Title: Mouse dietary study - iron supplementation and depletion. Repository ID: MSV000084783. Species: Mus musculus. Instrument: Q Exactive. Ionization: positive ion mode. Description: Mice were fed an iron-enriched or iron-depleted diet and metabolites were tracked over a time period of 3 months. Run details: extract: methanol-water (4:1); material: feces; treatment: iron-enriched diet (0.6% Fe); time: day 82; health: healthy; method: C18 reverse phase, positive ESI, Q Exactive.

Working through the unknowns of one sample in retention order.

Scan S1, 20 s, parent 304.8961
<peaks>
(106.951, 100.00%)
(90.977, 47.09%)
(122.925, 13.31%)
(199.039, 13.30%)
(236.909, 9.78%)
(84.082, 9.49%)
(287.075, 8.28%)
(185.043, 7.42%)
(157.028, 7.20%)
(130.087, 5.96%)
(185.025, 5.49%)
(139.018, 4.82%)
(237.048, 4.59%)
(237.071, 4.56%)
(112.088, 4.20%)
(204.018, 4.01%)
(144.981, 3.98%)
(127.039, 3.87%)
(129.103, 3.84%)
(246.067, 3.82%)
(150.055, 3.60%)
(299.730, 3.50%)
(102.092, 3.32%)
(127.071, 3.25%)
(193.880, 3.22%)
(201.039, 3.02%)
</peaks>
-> Reads as inorganic or metal-containing ion.

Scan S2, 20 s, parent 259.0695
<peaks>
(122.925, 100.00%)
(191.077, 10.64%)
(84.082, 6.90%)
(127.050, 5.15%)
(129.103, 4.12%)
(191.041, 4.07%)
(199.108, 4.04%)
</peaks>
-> Low-mass fragments fit 127.050 C5H7N2O2+, 84.082 C5H10N+. No confident formula. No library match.

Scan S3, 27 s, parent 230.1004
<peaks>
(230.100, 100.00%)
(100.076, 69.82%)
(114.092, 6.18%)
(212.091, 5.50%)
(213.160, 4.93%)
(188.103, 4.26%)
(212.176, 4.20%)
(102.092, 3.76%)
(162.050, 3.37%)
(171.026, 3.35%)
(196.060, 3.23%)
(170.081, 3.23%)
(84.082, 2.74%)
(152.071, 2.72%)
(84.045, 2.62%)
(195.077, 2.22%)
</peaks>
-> Low-mass fragments fit 114.092 C6H12NO+, 102.092 C5H12NO+, 100.076 C5H10NO+. Ranked ion formulas (unconfirmed): C8H17NNaO5+ (score 0.17, explains 53%). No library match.

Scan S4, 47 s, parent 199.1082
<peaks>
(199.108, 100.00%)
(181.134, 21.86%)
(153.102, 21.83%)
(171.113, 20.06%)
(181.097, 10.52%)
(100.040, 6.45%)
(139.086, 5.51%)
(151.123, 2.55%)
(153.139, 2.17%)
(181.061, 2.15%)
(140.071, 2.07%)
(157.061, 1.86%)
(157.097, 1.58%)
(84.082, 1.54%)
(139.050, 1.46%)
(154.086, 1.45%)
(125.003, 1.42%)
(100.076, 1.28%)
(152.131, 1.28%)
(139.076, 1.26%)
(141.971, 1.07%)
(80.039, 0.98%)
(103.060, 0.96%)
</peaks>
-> The ion is C9H15N2O3+. Class: Carboxylic acids and derivatives.
Assigned peaks: 84.082 C5H10N+; 100.040 C4H6NO2+ (C5H9NO lost); 100.076 C5H10NO+ (C4H5NO2 lost); 139.050 C6H7N2O2+ (C3H8O lost); 139.076 C8H11O2+ (CH4N2O lost); 139.086 C7H11N2O+ (C2H4O2 lost); 140.071 C7H10NO2+ (C2H5NO lost); 153.102 C8H13N2O+ (CH2O2 lost); 154.086 C8H12NO2+ (CH3NO lost); 157.061 C6H9N2O3+ (C3H6 lost); 157.097 C7H13N2O2+ (C2H2O lost); 171.113 C8H15N2O2+ (CO lost); 181.097 C9H13N2O2+ (H2O lost); 199.108 C9H15N2O3+ (precursor)

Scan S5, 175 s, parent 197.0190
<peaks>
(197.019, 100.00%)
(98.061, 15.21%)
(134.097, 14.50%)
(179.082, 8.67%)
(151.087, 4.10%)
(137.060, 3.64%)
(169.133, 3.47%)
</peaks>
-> No confident formula. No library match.

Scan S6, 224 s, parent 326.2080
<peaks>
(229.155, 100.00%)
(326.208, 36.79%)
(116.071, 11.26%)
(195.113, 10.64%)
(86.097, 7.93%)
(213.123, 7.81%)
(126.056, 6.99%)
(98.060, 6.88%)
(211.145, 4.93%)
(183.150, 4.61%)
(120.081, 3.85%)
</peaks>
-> [M+H]+ of C16H27N3O4; a weak lead is Pro-Pro-Ile, CCC(C)C(NC(=O)C1CCCN1C(=O)C1CCCN1)C(=O)O or something close to it. Class: Polypeptides.
Possible structures for C16H27N3O4 [M+H]+ (probability): Pro-Ile-Pro, CCC(C)C(NC(=O)C1CCCN1)C(=O)N1CCCC1C(=O)O, p=0.20; Pro-Pro-Ile, CCC(C)C(NC(=O)C1CCCN1C(=O)C1CCCN1)C(=O)O, p=0.11; Pro-Leu-Pro, CC(C)CC(NC(=O)C1CCCN1)C(=O)N1CCCC1C(=O)O, p=0.08; Pro-Pro-Leu, CC(C)CC(NC(=O)C1CCCN1C(=O)C1CCCN1)C(=O)O, p=0.05; other, p=0.56
Assigned peaks: 86.097 C5H12N+; 98.060 C5H8NO+; 116.071 C5H10NO2+; 126.056 C6H8NO2+; 183.150 C10H19N2O+; 195.113 C10H15N2O2+; 211.145 C11H19N2O2+; 213.123 C10H17N2O3+; 229.155 C11H21N2O3+ (C5H7NO lost); 326.208 C16H28N3O4+ (precursor)

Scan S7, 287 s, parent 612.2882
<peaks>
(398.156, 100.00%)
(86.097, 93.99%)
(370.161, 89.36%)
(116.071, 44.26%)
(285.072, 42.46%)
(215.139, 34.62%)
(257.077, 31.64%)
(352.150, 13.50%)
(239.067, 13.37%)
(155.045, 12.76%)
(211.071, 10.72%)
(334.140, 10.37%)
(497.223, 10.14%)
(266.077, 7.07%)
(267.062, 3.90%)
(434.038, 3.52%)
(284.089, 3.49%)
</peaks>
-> Low-mass fragments fit 155.045 C6H7N2O3+, 116.071 C5H10NO2+, 86.097 C5H12N+. No confident formula. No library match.

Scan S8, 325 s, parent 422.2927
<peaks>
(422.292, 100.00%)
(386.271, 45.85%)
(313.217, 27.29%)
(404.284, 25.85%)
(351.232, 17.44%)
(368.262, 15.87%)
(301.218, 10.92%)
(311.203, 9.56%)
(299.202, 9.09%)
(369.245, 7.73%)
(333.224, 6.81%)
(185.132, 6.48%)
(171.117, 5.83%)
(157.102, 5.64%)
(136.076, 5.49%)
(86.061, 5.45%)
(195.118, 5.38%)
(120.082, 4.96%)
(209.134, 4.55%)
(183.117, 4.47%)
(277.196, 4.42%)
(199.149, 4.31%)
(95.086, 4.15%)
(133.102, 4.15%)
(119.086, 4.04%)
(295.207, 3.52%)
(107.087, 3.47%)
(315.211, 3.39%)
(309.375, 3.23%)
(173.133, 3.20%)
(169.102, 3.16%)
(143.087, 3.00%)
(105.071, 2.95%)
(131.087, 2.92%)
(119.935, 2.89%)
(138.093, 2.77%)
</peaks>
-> Mass differences fit H2O to 404.284, 3 H2O to 368.262. Low-mass fragments fit 173.133 C13H17+, 171.117 C13H15+, 169.102 C13H13+, 157.102 C12H13+, 143.087 C11H11+, 136.076 C8H10NO+, 133.102 C10H13+, 120.082 C8H10N+, 119.086 C9H11+, 105.071 C8H9+, 95.086 C7H11+, 86.061 C4H8NO+. No confident formula. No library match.

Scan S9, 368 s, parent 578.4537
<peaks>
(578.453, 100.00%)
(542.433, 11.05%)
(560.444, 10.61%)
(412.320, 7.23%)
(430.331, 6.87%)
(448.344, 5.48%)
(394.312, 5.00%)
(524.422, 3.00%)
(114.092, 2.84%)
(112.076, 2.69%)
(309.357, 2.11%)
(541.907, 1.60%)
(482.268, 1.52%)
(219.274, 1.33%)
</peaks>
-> [M+H]+ of C33H59N3O5; a weak lead is N-acetyl-spermidine-CA, CC(=O)NCCCCNCCCNC(=O)CCC(C)C1CCC2C3C(O)CC4CC(O)CCC4(C)C3CC(O)C12C or something close to it. Class: Steroids and steroid derivatives.
Possible structures for C33H59N3O5 [M+H]+ (probability): CC(=O)NCCCCNCCCNC(=O)CCC(C)C1CCC2C3C(O)C(O)C4CC(O)CCC4(C)C3CCC12C, p=0.25; N-acetyl-spermidine-CA, CC(=O)NCCCCNCCCNC(=O)CCC(C)C1CCC2C3C(O)CC4CC(O)CCC4(C)C3CC(O)C12C, p=0.17; CC(=O)NCCCNCCCCNC(=O)CCC(C)C1CCC2C3C(O)CC4CC(O)CCC4(C)C3CC(O)C12C (in silico), p=0.11; other, p=0.47
Assigned peaks: 112.076 C6H10NO+; 114.092 C6H12NO+; 430.331 C27H44NO3+; 448.344 C27H46NO4+; 524.422 C33H54N3O2+ (3 H2O lost); 542.433 C33H56N3O3+ (2 H2O lost); 560.444 C33H58N3O4+ (H2O lost); 578.453 C33H60N3O5+ (precursor)

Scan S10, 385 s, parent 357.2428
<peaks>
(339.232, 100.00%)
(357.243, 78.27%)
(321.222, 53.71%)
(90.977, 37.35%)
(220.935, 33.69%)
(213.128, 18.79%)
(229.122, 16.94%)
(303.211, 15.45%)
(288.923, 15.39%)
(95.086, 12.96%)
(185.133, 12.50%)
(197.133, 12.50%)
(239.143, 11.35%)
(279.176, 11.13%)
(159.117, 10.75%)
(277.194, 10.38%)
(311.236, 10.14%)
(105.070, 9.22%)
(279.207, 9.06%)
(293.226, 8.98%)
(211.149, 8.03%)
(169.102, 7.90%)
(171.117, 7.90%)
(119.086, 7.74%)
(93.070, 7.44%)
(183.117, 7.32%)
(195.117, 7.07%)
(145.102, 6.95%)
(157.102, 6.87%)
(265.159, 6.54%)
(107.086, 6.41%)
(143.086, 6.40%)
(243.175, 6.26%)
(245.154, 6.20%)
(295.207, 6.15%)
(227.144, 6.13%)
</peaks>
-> C23H33O3+; most likely C23H36O5 as [M+H-2H2O]+. No structure assigned. Class: Steroids and steroid derivatives.
Possible structures (probability): CC(CC(=O)O)C1CCC2C3C(=O)CC4CC(O)CCC4(C)C3CC(O)C12C as [M+H-2H2O]+, p=0.45; CC(CC(=O)O)C1CCC2C3C(=O)CC4CC(=O)CCC4(C)C3CCC12C as [M+H-H2O]+, p=0.07; CC12CCC(O)CC1CC(=O)C1C2CC(O)C2(C)C(CCCC(=O)O)CCC12 as [M+H-2H2O]+, p=0.03; other, p=0.45
Assigned peaks: 93.070 C7H9+; 95.086 C7H11+; 105.070 C8H9+; 107.086 C8H11+; 119.086 C9H11+; 143.086 C11H11+; 145.102 C11H13+; 157.102 C12H13+; 159.117 C12H15+; 169.102 C13H13+; 171.117 C13H15+; 183.117 C14H15+; 185.133 C14H17+; 195.117 C15H15+; 197.133 C15H17+; 211.149 C16H19+; 213.128 C15H17O+; 227.144 C16H19O+; 229.122 C15H17O2+; 239.143 C17H19O+; 243.175 C17H23O+; 245.154 C16H21O2+; 279.176 C20H23O+ (C3H10O2 lost); 293.226 C22H29+ (CH2O2 + H2O lost); 295.207 C21H27O+ (C2H6O2 lost); 303.211 C23H27+ (3 H2O lost); 321.222 C23H29O+ (2 H2O lost); 339.232 C23H31O2+ (H2O lost); 357.243 C23H33O3+ (precursor)

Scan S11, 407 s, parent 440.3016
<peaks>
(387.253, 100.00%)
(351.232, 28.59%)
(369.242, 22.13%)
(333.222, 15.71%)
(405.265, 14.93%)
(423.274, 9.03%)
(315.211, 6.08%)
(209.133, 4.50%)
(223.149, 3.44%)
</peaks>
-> C24H42NO6+; most likely C24H38O6 as [M+NH4]+. No structure assigned.
Possible structures for C24H38O6 [M+NH4]+ (probability): CC(CCC(=O)O)C1CCC2C3C(=O)C(O)C4CC(O)CCC4(C)C3CC(O)C12C, p=0.15; CC(CCC(=O)O)C1CCC2C3C(O)CC4CC(O)CCC4(C)C3C(=O)C(O)C12C, p=0.11; CC(CCC(=O)O)C1CCC2C3C(O)CC4CC(=O)C(O)CC4(C)C3CC(O)C12C, p=0.05; other, p=0.69
Assigned peaks: 209.133 C16H17+; 351.232 C24H31O2+ (H11NO4 lost); 369.242 C24H33O3+ (H9NO3 lost); 387.253 C24H35O4+ (2 H2O + NH3 lost); 405.265 C24H37O5+ (H2O + NH3 lost); 423.274 C24H39O6+ (NH3 lost)

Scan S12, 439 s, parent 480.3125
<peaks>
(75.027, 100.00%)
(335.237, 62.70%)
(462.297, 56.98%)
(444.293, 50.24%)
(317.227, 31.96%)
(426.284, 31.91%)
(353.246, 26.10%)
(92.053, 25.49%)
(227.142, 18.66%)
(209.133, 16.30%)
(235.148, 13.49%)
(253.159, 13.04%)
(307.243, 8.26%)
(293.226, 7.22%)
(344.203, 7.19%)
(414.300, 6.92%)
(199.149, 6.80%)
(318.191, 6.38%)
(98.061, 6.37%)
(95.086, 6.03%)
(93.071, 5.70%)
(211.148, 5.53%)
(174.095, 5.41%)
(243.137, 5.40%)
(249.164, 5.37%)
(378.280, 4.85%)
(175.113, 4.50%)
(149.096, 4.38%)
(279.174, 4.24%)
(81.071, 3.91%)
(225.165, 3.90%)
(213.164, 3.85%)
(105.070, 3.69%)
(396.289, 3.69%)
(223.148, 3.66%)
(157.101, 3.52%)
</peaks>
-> [M+H]+ of C27H45NO4S; a weak lead is CSCCNC(=O)CCC(C)C1CCC2C3C(=O)CC4CC(O)CCC4(C)C3CC(O)C12C or something close to it. Class: Steroids and steroid derivatives.
Possible structures for C27H45NO4S [M+H]+ (probability): CSCCNC(=O)CCC(C)C1CCC2C3C(=O)CC4CC(O)CCC4(C)C3CC(O)C12C, p=0.32; other, p=0.68
Assigned peaks: 75.027 C3H7S+; 92.053 C3H10NS+; 93.071 C7H9+; 95.086 C7H11+; 98.061 C5H8NO+; 149.096 C10H13O+; 174.095 C8H16NOS+; 175.113 C12H15O+; 199.149 C15H19+; 209.133 C16H17+; 211.148 C16H19+; 235.148 C18H19+; 249.164 C19H21+; 253.159 C18H21O+; 317.227 C24H29+; 318.191 C19H28NOS+; 335.237 C24H31O+; 378.280 C26H36NO+; 414.300 C26H40NO3+ (CH6OS lost); 426.284 C27H40NOS+ (3 H2O lost); 444.293 C27H42NO2S+ (2 H2O lost)

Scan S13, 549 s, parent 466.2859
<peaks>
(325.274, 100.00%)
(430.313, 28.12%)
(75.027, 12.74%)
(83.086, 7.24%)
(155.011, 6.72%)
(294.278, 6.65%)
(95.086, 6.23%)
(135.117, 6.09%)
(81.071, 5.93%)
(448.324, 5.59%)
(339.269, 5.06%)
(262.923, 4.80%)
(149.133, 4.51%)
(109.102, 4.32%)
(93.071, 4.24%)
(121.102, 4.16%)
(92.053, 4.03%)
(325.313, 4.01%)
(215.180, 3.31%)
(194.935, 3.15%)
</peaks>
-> Low-mass fragments fit 135.117 C10H15+, 95.086 C7H11+, 83.086 C6H11+, 81.071 C6H9+. No confident formula. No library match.

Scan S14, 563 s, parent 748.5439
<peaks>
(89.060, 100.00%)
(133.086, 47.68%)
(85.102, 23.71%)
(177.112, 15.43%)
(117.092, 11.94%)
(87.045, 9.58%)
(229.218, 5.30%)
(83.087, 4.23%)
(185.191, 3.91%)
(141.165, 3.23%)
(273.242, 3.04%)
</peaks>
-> C36H78NO14+; most likely C36H74O14 as [M+NH4]+. No structure assigned. Class: Organooxygen compounds.
Possible structures for C36H74O14 [M+NH4]+ (probability): CCCCCCCCCCOCCOCCOCCOCCOCCOCCOCCOCCOCCOCCOCCOCCOCCO, p=0.48; other, p=0.52
Assigned peaks: 83.087 C6H11+; 85.102 C6H13+; 87.045 C4H7O2+; 89.060 C4H9O2+; 117.092 C6H13O2+; 133.086 C6H13O3+; 177.112 C8H17O4+; 229.218 C14H29O2+

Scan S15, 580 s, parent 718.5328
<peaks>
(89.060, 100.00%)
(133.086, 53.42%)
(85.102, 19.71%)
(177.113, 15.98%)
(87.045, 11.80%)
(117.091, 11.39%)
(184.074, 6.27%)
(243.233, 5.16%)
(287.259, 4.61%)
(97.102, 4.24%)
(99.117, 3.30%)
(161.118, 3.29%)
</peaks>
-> [M+NH4]+ of C35H72O13; a weak lead is CCCCCCCCCCCOCCOCCOCCOCCOCCOCCOCCOCCOCCOCCOCCOCCO or something close to it.
Possible structures for C35H72O13 [M+NH4]+ (probability): CCCCCCCCCCCOCCOCCOCCOCCOCCOCCOCCOCCOCCOCCOCCOCCO, p=0.65; other, p=0.35
Assigned peaks: 85.102 C6H13+; 87.045 C4H7O2+; 89.060 C4H9O2+; 97.102 C7H13+; 117.091 C6H13O2+; 133.086 C6H13O3+; 177.113 C8H17O4+; 243.233 C15H31O2+; 287.259 C17H35O3+

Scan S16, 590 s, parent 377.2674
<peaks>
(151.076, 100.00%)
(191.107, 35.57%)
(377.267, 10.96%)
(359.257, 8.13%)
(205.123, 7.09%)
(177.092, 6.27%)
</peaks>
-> [M+H]+ of C23H36O4, probably 9'-Carboxy-gamma-chromanol, Cc1c(O)cc2c(c1C)OC(C)(CCCC(C)CCCC(C)C(=O)O)CC2.
Possible structures for C23H36O4 [M+H]+ (probability): 9'-Carboxy-gamma-chromanol, Cc1c(O)cc2c(c1C)OC(C)(CCCC(C)CCCC(C)C(=O)O)CC2, p=0.70; other, p=0.30
Assigned peaks: 151.076 C9H11O2+; 177.092 C11H13O2+; 191.107 C12H15O2+ (piece *C1(C)CCc2cc(O)c(C)c(C)c2O1); 205.123 C13H17O2+ (piece *CC1(C)CCc2cc(O)c(C)c(C)c2O1); 377.267 C23H37O4+ (precursor)
